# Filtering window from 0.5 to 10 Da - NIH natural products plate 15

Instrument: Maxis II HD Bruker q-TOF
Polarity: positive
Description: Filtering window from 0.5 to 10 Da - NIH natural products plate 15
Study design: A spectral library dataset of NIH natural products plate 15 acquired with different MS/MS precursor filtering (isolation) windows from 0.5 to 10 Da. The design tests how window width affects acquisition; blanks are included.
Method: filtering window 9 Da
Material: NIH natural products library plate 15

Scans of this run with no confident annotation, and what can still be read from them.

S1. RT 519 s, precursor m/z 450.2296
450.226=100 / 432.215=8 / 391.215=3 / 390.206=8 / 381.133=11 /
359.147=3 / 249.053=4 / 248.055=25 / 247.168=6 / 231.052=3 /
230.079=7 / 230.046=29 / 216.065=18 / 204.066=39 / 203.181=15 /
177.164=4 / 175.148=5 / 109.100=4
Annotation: Ion formula probably C27H32NO5+. Estimated probability 0.70.
Peaks:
  175.148 = C13H19+
  177.164 = C13H21+
  203.181 = C15H23+
  204.066 = C11H10NO3+
  216.065 = C12H10NO3+
  230.046 = C12H8NO4+
  248.055 = C12H10NO5+
  390.206 = C25H28NO3+ (C2H4O2 lost)
  450.226 = precursor
Possible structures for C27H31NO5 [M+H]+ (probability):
  CC=CC1C(C(=O)c2c(O)c(-c3ccc(O)cc3)c[nH]c2=O)C=C(C)C2CCC(CO)CC21 0.08
  CC=CC1C2CC(C)CCC2C(C)(O)C2Oc3[nH]cc(-c4ccc(O)cc4)c(=O)c3C(=O)C12 0.08
  CC1=CC(C(=O)c2c(O)c(-c3ccc(O)cc3)c[nH]c2=O)C(C2OC2C)C2CC(C)CCC12 0.04
  Campyridone D, CC=CC1C2CC(C)CCC2C(C)(O)C2Oc3c(-c4ccc(O)cc4)cnc(O)c3C(=O)C12 0.04
  none of these 0.76

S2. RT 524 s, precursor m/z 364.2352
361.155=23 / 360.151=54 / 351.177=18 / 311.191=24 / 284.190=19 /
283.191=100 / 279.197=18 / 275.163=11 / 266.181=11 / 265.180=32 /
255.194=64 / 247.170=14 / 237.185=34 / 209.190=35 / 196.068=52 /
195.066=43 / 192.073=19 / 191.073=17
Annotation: Likely 3-Hydroxytetradecane-1,3,4-tricarboxylate, CCCCCCCCCCC(C(=O)O)C(O)(CCC(=O)O)C(=O)O or a close isomer (C17H30O7, [M+NH4]+).

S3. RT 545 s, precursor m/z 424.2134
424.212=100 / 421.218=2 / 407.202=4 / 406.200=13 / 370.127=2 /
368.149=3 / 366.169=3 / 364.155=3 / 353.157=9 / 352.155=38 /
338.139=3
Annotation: Ion C25H30NO5+, likely [M+H]+ of C25H29NO5; structure open. Estimated probability 0.82.
Peaks:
  338.139 = C20H20NO4+ (C5H10O lost)
  352.155 = C21H22NO4+ (C4H8O lost)
  364.155 = C22H22NO4+ (C3H8O lost)
  366.169 = C22H24NO4+ (C3H6O lost)
  368.149 = C21H22NO5+ (C4H8 lost)
  424.212 = precursor

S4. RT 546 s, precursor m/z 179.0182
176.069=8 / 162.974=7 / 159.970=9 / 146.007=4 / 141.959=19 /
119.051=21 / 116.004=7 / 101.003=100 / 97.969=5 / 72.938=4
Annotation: Composition C4H12NaO2S2+; not identified further. A better scan would help confirm this. Estimated probability 0.91.
Peaks:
  101.003 = C2H6NaOS+ (C2H6OS lost)

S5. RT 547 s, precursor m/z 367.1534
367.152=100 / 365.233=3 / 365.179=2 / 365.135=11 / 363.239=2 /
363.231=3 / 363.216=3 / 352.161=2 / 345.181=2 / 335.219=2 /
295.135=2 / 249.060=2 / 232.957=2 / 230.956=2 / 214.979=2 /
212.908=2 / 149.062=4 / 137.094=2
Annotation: Ion formula probably C20H24NaO5+.

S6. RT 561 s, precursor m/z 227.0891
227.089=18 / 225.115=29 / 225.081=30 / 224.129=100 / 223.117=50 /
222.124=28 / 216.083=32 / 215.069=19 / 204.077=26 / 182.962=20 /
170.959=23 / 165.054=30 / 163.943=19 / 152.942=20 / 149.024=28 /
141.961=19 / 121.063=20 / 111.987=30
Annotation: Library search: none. No formula scored well.

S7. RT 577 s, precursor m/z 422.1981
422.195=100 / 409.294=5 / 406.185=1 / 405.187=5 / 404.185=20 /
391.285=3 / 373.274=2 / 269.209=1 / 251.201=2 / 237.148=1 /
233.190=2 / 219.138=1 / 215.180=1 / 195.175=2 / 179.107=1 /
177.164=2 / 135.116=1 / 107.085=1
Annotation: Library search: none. Candidate ion formulas, none certain: C17H32N3O7S+, score 0.22. Mass differences fit H2O to 404.185. Small ions: 135.116 C10H15+, 107.085 C8H11+.

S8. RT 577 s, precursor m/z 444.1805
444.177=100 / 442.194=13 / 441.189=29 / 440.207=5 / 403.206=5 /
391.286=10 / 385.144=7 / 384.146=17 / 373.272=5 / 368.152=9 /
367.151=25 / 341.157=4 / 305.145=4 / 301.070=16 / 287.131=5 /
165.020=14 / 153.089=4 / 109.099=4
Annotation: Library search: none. No formula scored well.

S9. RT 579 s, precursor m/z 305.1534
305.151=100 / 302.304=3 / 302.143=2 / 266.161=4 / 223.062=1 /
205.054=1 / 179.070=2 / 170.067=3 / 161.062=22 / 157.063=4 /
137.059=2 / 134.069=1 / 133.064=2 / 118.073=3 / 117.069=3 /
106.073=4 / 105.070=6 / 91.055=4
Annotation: Ion formula probably C19H22NaO2+. Another ion of the same compound would help confirm this.

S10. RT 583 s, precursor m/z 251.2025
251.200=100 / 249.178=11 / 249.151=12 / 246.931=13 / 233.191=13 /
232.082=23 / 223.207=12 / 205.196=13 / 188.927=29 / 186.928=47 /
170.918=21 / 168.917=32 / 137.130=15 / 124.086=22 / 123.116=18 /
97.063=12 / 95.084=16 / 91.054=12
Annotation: Ion formula probably C16H27O2+. Much of the strong signal is not assigned to this ion.

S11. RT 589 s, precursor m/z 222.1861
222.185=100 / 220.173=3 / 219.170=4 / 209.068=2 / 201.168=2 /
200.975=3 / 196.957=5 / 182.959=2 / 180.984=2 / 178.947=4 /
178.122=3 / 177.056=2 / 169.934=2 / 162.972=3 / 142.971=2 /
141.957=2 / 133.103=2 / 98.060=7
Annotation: Ion formula probably C14H24NO+.

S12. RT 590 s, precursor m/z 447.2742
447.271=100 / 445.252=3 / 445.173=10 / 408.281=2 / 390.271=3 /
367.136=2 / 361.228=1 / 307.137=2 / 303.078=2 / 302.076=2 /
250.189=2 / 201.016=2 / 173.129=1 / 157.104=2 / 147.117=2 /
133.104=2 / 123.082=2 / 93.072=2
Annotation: Composition C24H40NaO6+; not identified further. Another ion of the same compound would help confirm this.

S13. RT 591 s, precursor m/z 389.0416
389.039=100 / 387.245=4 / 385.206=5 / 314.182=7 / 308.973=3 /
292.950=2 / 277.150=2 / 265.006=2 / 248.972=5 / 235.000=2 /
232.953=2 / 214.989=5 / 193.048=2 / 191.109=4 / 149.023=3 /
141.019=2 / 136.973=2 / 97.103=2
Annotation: Ion formula probably C17H15ClNaO7+. Another ion of the same compound would help confirm this.

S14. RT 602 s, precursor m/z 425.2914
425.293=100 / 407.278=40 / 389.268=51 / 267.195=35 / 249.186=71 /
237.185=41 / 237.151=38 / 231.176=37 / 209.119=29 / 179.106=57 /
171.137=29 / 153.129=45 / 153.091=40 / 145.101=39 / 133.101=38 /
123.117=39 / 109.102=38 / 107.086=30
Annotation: Ion formula probably C24H41O6+. Estimated probability 0.90.
Peaks:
  107.086 = C8H11+
  109.102 = C8H13+
  123.117 = C9H15+
  133.101 = C10H13+
  145.101 = C11H13+
  153.091 = C9H13O2+
  153.129 = C10H17O+
  171.137 = C10H19O2+
  209.119 = C12H17O3+
  237.185 = C15H25O2+ (C9H16O4 lost)
  249.186 = C16H25O2+ (C8H16O4 lost)
  267.195 = C16H27O3+ (C8H14O3 lost)
  389.268 = C24H37O4+ (2 H2O lost)
  425.293 = precursor

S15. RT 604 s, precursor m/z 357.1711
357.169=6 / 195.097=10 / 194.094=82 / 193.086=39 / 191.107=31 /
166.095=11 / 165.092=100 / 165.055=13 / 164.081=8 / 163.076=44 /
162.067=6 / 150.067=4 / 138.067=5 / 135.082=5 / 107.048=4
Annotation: Tentatively C=CCc1ccc(OC(C)C(=O)c2ccc(OC)c(OC)c2)c(OC)c1 (C21H24O5, [M+H]+). Estimated probability 0.56.
Peaks:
  163.076 = C10H11O2+ (C11H14O3 lost)
  165.055 = C9H9O3+ (C12H16O2 lost)
  165.092 = C10H13O2+ (C11H12O3 lost)
  191.107 = C12H15O2+ (C9H10O3 lost)
  193.086 = C11H13O3+ (C10H12O2 lost)
  194.094 = C11H14O3+•
  357.169 = precursor
Possible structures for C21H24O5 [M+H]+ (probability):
  C=CCc1ccc(OC(C)C(=O)c2ccc(OC)c(OC)c2)c(OC)c1 0.56
  none of these 0.44

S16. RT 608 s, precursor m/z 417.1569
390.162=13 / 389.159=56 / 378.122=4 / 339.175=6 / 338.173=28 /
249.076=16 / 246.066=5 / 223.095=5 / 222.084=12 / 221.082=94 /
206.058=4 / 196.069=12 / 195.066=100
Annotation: Ion formula probably C22H25O8+. Estimated probability 0.80.
Peaks:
  195.066 = C10H11O4+
  221.082 = C12H13O4+ (C10H12O4 lost)
  249.076 = C13H13O5+ (C9H12O3 lost)
  389.159 = C21H25O7+ (CO lost)

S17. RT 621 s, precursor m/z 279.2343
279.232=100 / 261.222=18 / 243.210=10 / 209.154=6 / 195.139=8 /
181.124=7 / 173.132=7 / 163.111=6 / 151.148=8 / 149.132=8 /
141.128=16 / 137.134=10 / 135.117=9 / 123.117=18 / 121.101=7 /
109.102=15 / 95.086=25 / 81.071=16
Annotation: Likely the lipid FA 18:3 (C18H30O2, [M+H]+). Estimated probability 0.80.
Peaks:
  81.071 = C6H9+ (C12H22O2 lost)
  95.086 = C7H11+ (C11H20O2 lost)
  109.102 = C8H13+ (C10H18O2 lost)
  121.101 = C9H13+ (C9H18O2 lost)
  123.117 = C9H15+ (C9H16O2 lost)
  135.117 = C10H15+ (C8H16O2 lost)
  137.134 = C10H17+ (C8H14O2 lost)
  141.128 = C9H17O+ (C9H14O lost)
  149.132 = C11H17+ (C7H14O2 lost)
  151.148 = C11H19+ (C7H12O2 lost)
  163.111 = C11H15O+ (C7H16O lost)
  195.139 = C12H19O2+ (C6H12 lost)
  209.154 = C13H21O2+ (C5H10 lost)
  243.210 = C18H27+ (2 H2O lost)
  261.222 = C18H29O+ (H2O lost)
  279.232 = precursor

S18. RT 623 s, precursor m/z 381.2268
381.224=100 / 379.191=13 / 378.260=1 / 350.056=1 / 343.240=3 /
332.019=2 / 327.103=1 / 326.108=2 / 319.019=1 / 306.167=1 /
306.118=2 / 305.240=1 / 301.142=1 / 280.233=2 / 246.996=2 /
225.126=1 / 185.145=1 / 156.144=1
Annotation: Ion formula probably C19H34NaO6+. Another ion of the same compound would help confirm this.

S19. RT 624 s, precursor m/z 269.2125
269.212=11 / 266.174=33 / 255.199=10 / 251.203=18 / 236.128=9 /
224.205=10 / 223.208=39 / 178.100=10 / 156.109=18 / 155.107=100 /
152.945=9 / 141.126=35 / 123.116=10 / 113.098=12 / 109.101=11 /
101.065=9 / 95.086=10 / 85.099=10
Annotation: Composition C16H29O3+; not identified further.

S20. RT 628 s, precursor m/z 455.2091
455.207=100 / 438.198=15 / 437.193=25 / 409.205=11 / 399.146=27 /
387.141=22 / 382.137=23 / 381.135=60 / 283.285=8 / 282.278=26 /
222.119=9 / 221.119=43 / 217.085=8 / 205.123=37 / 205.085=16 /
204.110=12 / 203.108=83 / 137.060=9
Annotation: Ion C26H31O7+, likely [M+H]+ of C26H30O7; structure open. A better scan would help confirm this. Estimated probability 0.86.
Peaks:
  137.060 = C8H9O2+
  203.108 = C13H15O2+
  205.123 = C13H17O2+
  217.085 = C13H13O3+
  381.135 = C22H21O6+ (C4H10O lost)
  399.146 = C22H23O7+ (C4H8 lost)
  455.207 = precursor

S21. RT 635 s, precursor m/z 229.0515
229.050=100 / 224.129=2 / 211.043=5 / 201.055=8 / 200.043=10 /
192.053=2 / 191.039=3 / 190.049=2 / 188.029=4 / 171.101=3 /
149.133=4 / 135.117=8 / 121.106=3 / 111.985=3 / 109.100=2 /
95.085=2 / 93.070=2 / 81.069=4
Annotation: Ion formula probably C13H9O4+. May be an in-source fragment.

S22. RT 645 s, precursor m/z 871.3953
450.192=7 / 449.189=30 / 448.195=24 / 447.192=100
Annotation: Ion formula probably C46H66Cl2NaO10+. Estimated probability 0.79.

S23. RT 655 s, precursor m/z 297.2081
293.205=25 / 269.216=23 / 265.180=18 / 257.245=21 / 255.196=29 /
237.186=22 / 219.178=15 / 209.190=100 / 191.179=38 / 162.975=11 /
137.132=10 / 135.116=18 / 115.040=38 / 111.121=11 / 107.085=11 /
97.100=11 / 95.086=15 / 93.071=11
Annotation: Composition C17H29O4+; not identified further. A better scan would help confirm this. Estimated probability 0.93.
Peaks:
  95.086 = C7H11+
  107.085 = C8H11+ (C9H18O4 lost)
  115.040 = C5H7O3+ (C12H22O lost)
  137.132 = C10H17+ (C7H12O4 lost)
  191.179 = C14H23+ (C3H6O4 lost)
  209.190 = C14H25O+ (C3H4O3 lost)
  237.186 = C15H25O2+ (C2H4O2 lost)
  255.196 = C15H27O3+ (C2H2O lost)
  265.180 = C16H25O3+ (CH4O lost)

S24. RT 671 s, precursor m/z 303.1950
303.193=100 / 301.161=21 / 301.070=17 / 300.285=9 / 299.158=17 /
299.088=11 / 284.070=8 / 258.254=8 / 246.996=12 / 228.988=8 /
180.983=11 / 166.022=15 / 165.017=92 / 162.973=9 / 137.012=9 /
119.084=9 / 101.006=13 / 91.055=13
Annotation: Ion formula probably C17H28NaO3+. Another ion of the same compound would help confirm this. Much of the strong signal is not assigned to this ion.

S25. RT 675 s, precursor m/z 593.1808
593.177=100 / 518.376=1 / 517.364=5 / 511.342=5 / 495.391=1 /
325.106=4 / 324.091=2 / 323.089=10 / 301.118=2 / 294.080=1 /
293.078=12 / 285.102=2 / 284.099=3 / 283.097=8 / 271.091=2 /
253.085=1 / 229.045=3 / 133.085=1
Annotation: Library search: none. Candidate ion formulas, none certain: C30H29N2O11+, score 0.09.
